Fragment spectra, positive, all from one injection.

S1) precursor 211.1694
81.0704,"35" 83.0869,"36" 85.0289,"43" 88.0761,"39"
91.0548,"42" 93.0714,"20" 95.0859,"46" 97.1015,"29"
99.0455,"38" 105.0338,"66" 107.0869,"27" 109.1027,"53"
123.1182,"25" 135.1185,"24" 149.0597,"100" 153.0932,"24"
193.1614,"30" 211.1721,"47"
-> The ion is C13H23O2+. This scan alone may not settle the call. tR 304 s.

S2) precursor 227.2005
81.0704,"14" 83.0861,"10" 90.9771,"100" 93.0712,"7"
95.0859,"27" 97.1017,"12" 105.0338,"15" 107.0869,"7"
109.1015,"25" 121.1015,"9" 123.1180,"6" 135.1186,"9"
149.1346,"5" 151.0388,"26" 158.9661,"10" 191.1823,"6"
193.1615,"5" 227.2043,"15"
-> Likely formula C14H26O2 ([M+H]+, ion C14H27O2+). Some main peaks are unassigned, so the spectrum may be mixed. tR 304 s.

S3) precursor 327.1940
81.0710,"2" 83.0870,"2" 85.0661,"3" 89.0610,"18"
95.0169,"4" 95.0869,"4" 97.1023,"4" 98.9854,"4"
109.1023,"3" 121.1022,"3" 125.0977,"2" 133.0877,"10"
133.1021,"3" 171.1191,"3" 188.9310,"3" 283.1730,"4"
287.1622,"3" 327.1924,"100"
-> The ion is C19H28NaO3+. Another ion of the same compound would help confirm this. tR 304 s.

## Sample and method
Listed for the study as a whole: Homo sapiens, environmental samples
MS platform: Orbitrap (Q-Exactive)
Preparation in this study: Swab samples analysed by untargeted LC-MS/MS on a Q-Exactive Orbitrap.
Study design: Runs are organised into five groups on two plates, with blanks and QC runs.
Sample: material: swab
Accession: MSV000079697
